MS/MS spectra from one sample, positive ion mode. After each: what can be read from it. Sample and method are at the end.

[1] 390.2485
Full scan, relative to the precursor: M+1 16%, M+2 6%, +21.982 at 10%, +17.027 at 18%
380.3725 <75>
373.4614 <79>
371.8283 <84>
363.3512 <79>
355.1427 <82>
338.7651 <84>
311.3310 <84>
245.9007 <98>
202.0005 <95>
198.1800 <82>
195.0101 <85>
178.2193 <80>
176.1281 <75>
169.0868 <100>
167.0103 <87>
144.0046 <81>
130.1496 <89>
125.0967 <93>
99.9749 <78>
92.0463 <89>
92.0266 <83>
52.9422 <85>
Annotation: Ion formula probably C19H36NO7+. This scan alone may not settle the call. Some main peaks are unassigned, so the spectrum may be mixed. It comes off at 2.1 min. Energy setting: 30.

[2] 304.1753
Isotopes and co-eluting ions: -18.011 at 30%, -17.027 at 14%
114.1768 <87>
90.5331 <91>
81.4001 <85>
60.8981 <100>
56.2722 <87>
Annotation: Ion formula probably C14H26NO6+. This scan alone may not settle the call. Some main peaks are unassigned, so the spectrum may be mixed. It comes off at 2.1 min. Energy setting: 30.

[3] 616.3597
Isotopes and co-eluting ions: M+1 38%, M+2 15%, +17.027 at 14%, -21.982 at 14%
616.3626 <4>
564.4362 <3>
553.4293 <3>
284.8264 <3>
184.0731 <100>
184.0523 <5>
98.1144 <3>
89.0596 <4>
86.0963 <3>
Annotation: Formula candidates: C31H55NO9P+ (70% of fragment height). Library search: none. It comes off at 2.1 min. Energy setting: 30.

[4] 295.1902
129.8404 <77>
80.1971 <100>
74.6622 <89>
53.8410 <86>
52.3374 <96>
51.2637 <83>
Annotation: Composition C17H27O4+; not identified further. This scan alone may not settle the call. Some main peaks are unassigned, so the spectrum may be mixed. The spectrum may be mixed. It comes off at 2.1 min. Energy setting: 30.

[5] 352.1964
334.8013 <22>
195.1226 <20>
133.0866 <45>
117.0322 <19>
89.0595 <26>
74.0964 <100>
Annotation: Ion C15H30NO8+, likely [M+H]+ of C15H29NO8; structure open. Likely class: Carboxylic acids and derivatives. The spectrum may be mixed. It comes off at 2.1 min. Energy setting: 30.
Candidates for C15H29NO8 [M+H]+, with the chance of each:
CC(C)(C)OC(=O)NCC(=O)OCCOCCOCCOCCO (in silico) 0.15
something else 0.85
Fragment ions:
74.0964: C4H12N+
89.0595: C4H9O2+
133.0866: C6H13O3+
195.1226: C8H19O5+

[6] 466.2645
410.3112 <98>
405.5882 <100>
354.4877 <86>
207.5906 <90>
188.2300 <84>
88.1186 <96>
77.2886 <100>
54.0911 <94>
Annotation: Ion formula probably C21H40NO10+. Another ion of the same compound would help confirm this. Some main peaks are unassigned, so the spectrum may be mixed. The spectrum may be mixed. It comes off at 2.1 min. Energy setting: 30.

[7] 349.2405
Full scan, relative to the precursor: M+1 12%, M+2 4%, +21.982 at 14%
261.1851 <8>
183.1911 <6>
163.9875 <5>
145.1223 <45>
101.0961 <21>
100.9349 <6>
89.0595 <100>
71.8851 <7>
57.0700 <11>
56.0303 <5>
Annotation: Ion formula probably C17H34NO6+. What was isolated is the M+1 isotope of that ion. It comes off at 2.1 min. Energy setting: 30.

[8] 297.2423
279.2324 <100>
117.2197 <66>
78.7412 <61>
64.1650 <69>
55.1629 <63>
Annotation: Composition C18H33O3+; not identified further. This scan alone may not settle the call. Some main peaks are unassigned, so the spectrum may be mixed. The spectrum may be mixed. It comes off at 2.1 min. Energy setting: 30.

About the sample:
Species: Caenorhabditis elegans
Acquired on: Thermo Orbitrap ID-X Tribrid
Study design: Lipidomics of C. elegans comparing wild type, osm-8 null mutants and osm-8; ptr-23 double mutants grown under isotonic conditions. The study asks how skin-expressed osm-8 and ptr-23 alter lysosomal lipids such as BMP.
Material: whole worms (day 1 adults)
Genotype: osm-8(dr170) mutant
Medium: NGM plates with OP50, 51 mM NaCl
Time: day 1 adult
Method: positive mode lipidomics, C18
Title: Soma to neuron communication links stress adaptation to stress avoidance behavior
